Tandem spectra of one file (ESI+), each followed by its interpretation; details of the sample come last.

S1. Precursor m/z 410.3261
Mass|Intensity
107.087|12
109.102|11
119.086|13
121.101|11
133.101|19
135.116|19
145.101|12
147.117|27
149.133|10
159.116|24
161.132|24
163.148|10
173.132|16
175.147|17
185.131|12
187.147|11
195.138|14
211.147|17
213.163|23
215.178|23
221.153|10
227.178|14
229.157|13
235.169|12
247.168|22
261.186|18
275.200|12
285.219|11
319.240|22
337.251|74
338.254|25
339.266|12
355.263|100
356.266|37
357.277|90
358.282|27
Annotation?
Ion formula C24H44NO4+; adduct and structure open. Retention time: 6.0 min.
Annotated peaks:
  357.277 C24H37O2+ (loss of 2 H2O + NH3)
  339.266 C24H35O+ (loss of H9NO3)
  235.169 C15H23O2+
  221.153 C14H21O2+
  215.178 C16H23+
  213.163 C16H21+
  211.147 C16H19+
  195.138 C12H19O2+
  187.147 C14H19+
  185.131 C14H17+
  175.147 C13H19+
  173.132 C13H17+
  163.148 C12H19+
  161.132 C12H17+
  159.116 C12H15+
  149.133 C11H17+
  147.117 C11H15+
  145.101 C11H13+
  135.116 C10H15+
  133.101 C10H13+
  121.101 C9H13+
  119.086 C9H11+
  109.102 C8H13+

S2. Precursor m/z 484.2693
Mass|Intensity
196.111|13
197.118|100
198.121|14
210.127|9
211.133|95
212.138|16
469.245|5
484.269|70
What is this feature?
Tentatively the lipid LPS 15:0 (C21H42NO9P, [M+H]+). A better scan would help confirm this. Retention time: 6.0 min.
Annotated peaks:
  484.269 C21H43NO9P+ (precursor)
  211.133 C12H19O3+
  210.127 C15H16N+
  197.118 C11H17O3+
  196.111 C14H14N+

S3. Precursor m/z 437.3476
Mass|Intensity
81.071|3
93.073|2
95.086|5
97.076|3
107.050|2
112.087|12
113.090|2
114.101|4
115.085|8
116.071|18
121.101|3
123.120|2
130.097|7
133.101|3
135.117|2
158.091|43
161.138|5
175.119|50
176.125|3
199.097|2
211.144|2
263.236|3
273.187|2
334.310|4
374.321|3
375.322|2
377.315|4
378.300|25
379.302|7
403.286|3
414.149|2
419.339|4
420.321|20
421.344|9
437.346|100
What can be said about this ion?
Probably FA 18:2 amide of arginine, C24H44N4O3, as [M+H]+. Retention time: 6.0 min.
Annotated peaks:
  437.346 C24H45N4O3+ (precursor)
  420.321 C24H42N3O3+ (loss of NH3)
  419.339 C24H43N4O2+ (loss of H2O)
  378.300 C23H40NO3+ (loss of CH5N3)
  377.315 C23H41N2O2+ (loss of CH4N2O)
  334.310 C22H40NO+
  263.236 C18H31O+
  211.144 C11H19N2O2+
  199.097 C11H11N4+
  175.119 C6H15N4O2+
  161.138 C6H17N4O+
  158.091 C6H12N3O2+
  135.117 C10H15+
  133.101 C10H13+
  130.097 C5H12N3O+
  121.101 C9H13+
  116.071 C5H10NO2+
  115.085 C5H11N2O+
  112.087 C5H10N3+
  107.050 C7H7O+
  97.076 C5H9N2+
  95.086 C7H11+

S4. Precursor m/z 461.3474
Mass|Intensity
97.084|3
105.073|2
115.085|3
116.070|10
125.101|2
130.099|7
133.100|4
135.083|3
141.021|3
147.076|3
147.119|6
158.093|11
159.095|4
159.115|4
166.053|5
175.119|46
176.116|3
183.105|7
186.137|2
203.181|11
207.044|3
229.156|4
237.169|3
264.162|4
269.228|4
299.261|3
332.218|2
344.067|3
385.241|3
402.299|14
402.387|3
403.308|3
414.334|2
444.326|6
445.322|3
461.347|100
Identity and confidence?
Probably FA 20:4 amide of arginine, C26H44N4O3, as [M+H]+. Retention time: 6.1 min.
Annotated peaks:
  461.347 C26H45N4O3+ (precursor)
  403.308 C23H39N4O2+ (loss of C3H6O)
  402.299 C25H40NO3+ (loss of CH5N3)
  332.218 C20H30NO3+
  269.228 C20H29+
  237.169 C12H21N4O+
  176.116 C10H14N3+
  175.119 C6H15N4O2+
  147.076 C5H11N2O3+
  133.100 C10H13+
  116.070 C5H10NO2+
  115.085 C5H11N2O+

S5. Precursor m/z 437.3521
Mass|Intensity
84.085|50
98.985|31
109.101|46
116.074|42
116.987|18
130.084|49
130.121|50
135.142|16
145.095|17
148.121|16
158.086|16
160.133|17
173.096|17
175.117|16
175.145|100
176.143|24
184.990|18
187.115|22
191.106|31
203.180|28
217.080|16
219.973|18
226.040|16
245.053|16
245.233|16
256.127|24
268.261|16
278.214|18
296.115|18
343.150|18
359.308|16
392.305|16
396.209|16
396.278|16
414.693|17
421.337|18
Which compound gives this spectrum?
Tentative composition C24H45N4O3+. A better scan would help confirm this. Retention time: 6.1 min.
Annotated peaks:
  359.308 C23H39N2O+ (loss of CH6N2O2)
  268.261 C17H34NO+
  245.233 C12H29N4O+
  203.180 C15H23+
  191.106 C12H15O2+
  176.143 C12H18N+
  175.145 C8H19N2O2+
  175.117 C6H15N4O2+
  173.096 C12H13O+
  160.133 C8H18NO2+
  109.101 C8H13+

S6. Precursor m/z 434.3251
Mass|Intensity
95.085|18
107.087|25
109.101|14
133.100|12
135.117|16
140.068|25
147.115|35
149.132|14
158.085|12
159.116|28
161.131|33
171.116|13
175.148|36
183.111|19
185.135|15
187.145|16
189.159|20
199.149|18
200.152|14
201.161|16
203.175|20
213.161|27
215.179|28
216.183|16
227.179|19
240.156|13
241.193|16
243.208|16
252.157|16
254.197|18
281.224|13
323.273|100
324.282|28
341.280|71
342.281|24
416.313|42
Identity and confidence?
Likely Glycolithocholic acid, CC(CCC(=O)NCC(=O)O)C1CCC2C3CCC4CC(O)CCC4(C)C3CCC12C or a close isomer (C26H43NO4, [M+H]+). Likely class: Steroids and steroid derivatives. Retention time: 6.1 min.
Chance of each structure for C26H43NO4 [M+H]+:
  Glycolithocholic acid, CC(CCC(=O)NCC(=O)O)C1CCC2C3CCC4CC(O)CCC4(C)C3CCC12C: 0.28
  something else: 0.72
Annotated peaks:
  416.313 C26H42NO3+ (loss of H2O)
  341.280 C24H37O+ (loss of C2H7NO3)
  323.273 C24H35+
  252.157 C14H22NO3+
  243.208 C18H27+
  241.193 C18H25+
  240.156 C13H22NO3+
  227.179 C17H23+
  215.179 C16H23+
  199.149 C15H19+
  175.148 C13H19+
  171.116 C13H15+
  161.131 C12H17+
  159.116 C12H15+
  149.132 C11H17+
  147.115 C11H15+
  135.117 C10H15+
  133.100 C10H13+
  109.101 C8H13+
  95.085 C7H11+

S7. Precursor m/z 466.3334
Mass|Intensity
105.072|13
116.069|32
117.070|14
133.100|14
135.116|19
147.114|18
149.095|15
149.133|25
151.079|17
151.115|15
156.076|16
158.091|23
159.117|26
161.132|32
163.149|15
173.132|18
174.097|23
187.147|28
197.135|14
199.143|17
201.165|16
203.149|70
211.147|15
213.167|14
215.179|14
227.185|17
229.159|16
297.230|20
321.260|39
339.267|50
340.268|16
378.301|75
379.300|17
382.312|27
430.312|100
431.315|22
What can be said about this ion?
Tentatively CSCCNC(=O)CCC(C)C1CCC2C3CCC4CC(O)CCC4(C)C3CC(O)C12C (C27H47NO3S, [M+H]+). Likely class: Steroids and steroid derivatives. A better scan would help confirm this. Retention time: 6.2 min.
Chance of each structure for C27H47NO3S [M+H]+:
  CSCCNC(=O)CCC(C)C1CCC2C3CCC4CC(O)CCC4(C)C3CC(O)C12C: 0.51
  CSCCNC(=O)CCC(C)C1CCC2C3C(O)CC4CC(O)CCC4(C)C3CCC12C: 0.06
  something else: 0.43
Annotated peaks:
  430.312 C27H44NOS+ (loss of 2 H2O)
  339.267 C24H35O+
  321.260 C21H37S+
  215.179 C16H23+
  213.167 C13H25S+
  211.147 C16H19+
  197.135 C12H21S+
  187.147 C14H19+
  173.132 C13H17+
  161.132 C12H17+
  159.117 C12H15+
  151.079 C6H15O2S+
  149.133 C11H17+
  149.095 C10H13O+
  135.116 C10H15+
  133.100 C10H13+
  116.069 C5H10NO2+
  105.072 C5H13S+

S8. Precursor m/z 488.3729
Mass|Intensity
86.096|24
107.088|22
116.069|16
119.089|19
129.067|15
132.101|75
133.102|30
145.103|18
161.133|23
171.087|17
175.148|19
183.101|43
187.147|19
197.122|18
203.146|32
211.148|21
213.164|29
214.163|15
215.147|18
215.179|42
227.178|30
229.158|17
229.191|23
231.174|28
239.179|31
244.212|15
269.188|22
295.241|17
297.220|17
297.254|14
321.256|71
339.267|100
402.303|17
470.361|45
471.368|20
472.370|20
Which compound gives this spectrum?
Likely Ile-DCA, CCC(C)C(NC(=O)CCC(C)C1CCC2C3CCC4CC(O)CCC4(C)C3CC(O)C12C)C(=O)O or a close isomer (C30H51NO5, [M+H-H2O]+). Likely class: Steroids and steroid derivatives. Retention time: 6.2 min.
Chance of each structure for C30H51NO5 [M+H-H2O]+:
  leucinodeoxycholic acid, CC(C)CC(NC(=O)CCC(C)C1CCC2C3CCC4CC(O)CCC4(C)C3CC(O)C12C)C(=O)O: 0.10
  Ile-DCA, CCC(C)C(NC(=O)CCC(C)C1CCC2C3CCC4CC(O)CCC4(C)C3CC(O)C12C)C(=O)O: 0.04
  something else: 0.86
Annotated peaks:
  470.361 C30H48NO3+ (loss of H2O)
  402.303 C25H40NO3+ (loss of C5H10O)
  339.267 C24H35O+
  297.254 C22H33+
  297.220 C21H29O+
  295.241 C22H31+
  269.188 C19H25O+
  239.179 C18H23+
  231.174 C16H23O+
  229.158 C16H21O+
  227.178 C17H23+
  215.179 C16H23+
  213.164 C16H21+
  211.148 C16H19+
  187.147 C14H19+
  183.101 C10H15O3+
  175.148 C13H19+
  161.133 C12H17+
  132.101 C6H14NO2+
  116.069 C5H10NO2+
  86.096 C5H12N+

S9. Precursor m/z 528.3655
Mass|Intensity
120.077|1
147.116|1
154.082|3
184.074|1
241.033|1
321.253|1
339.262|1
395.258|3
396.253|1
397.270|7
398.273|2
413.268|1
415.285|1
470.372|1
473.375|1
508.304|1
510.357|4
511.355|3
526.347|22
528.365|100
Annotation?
Ion C30H51NNaO5+, likely [M+Na]+ of C30H51NO5; structure open. Retention time: 6.2 min.

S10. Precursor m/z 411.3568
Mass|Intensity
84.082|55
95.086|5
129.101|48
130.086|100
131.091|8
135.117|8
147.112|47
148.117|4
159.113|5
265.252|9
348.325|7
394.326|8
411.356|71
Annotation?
Probably FA 18:1 amide of lysine, C24H46N2O3, as [M+H]+. Retention time: 6.3 min.
Annotated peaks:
  411.356 C24H47N2O3+ (precursor)
  348.325 C23H42NO+ (loss of CH5NO2)
  265.252 C18H33O+
  159.113 C7H15N2O2+
  147.112 C6H15N2O2+
  135.117 C10H15+
  130.086 C6H12NO2+
  129.101 C6H13N2O+
  95.086 C7H11+

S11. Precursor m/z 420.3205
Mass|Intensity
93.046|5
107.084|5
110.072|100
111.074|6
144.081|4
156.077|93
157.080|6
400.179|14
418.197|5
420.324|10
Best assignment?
Tentatively the lipid FA 18:1 amide of histidine (C24H41N3O3, [M+H]+). Retention time: 6.3 min.
Annotated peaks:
  420.324 C24H42N3O3+ (precursor)
  156.077 C6H10N3O2+
  144.081 C10H10N+
  110.072 C5H8N3+
  107.084 C8H11+
  93.046 C5H5N2+

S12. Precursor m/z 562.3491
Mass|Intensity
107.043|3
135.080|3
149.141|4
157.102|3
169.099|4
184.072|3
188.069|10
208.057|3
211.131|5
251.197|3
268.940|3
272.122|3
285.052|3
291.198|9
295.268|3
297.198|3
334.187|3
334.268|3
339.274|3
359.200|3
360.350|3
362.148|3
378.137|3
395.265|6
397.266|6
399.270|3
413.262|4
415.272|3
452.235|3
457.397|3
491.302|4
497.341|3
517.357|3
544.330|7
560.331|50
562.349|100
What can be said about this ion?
Ion formula C33H49NNaO5+; adduct and structure open. A better scan would help confirm this. Retention time: 6.3 min.

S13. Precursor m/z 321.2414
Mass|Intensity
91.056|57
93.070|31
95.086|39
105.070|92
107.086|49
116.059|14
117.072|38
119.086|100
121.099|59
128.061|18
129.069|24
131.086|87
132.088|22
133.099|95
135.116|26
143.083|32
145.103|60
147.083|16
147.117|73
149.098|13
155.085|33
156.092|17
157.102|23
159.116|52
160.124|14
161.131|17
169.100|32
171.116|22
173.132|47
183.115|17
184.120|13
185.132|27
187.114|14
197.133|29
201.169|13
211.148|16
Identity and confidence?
Ion C20H33O3+, likely [M+H]+ of C20H32O3; structure open. Retention time: 6.3 min.
Annotated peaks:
  173.132 C13H17+
  171.116 C13H15+
  169.100 C13H13+
  161.131 C12H17+
  159.116 C12H15+
  157.102 C12H13+
  155.085 C12H11+
  147.117 C11H15+
  135.116 C10H15+
  133.099 C10H13+
  131.086 C10H11+
  129.069 C10H9+
  119.086 C9H11+
  107.086 C8H11+
  105.070 C8H9+
  95.086 C7H11+
  93.070 C7H9+

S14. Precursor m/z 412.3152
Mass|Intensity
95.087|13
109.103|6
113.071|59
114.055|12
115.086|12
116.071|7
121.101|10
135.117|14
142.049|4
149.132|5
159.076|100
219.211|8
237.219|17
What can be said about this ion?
Tentatively the lipid FA 16:1 amide of citrulline (C22H41N3O4, [M+H]+). Retention time: 6.3 min.
Annotated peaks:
  237.219 C16H29O+
  219.211 C16H27+
  159.076 C6H11N2O3+
  149.132 C11H17+
  142.049 C6H8NO3+
  135.117 C10H15+
  121.101 C9H13+
  116.071 C5H10NO2+
  115.086 C5H11N2O+
  114.055 C5H8NO2+
  113.071 C5H9N2O+
  95.087 C7H11+

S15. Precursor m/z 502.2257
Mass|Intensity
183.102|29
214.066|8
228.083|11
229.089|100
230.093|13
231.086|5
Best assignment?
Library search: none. Ranked ion formulas (unconfirmed): C23H36NO11+ (95% of fragment height). Retention time: 6.4 min.

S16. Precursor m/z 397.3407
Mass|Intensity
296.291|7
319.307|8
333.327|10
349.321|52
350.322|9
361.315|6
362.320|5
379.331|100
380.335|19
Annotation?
Tentatively the lipid FA 18:1 amide of ornithine (C23H44N2O3, [M+H]+). A better scan would help confirm this. Retention time: 6.4 min.
Annotated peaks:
  379.331 C23H43N2O2+ (loss of H2O)
  349.321 C22H41N2O+ (loss of CH4O2)
  333.327 C22H41N2+ (loss of CH2O2 + H2O)
  319.307 C21H39N2+ (loss of C2H6O3)
  296.291 C19H38NO+

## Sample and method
Organism: Mus musculus
Instrument: impact
Study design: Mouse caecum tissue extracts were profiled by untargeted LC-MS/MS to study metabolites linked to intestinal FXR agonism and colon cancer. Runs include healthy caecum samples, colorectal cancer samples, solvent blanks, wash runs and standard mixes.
Sample metadata: material: caecum tissue; method: C18 RP-UHPLC, Bruker Maxis Impact, positive ESI; health: healthy; extract: methanol-water (1:1)
Dataset: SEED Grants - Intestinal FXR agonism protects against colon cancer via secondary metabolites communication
Tags: SEED Grants, Mouse, GNPS, Metabolomics
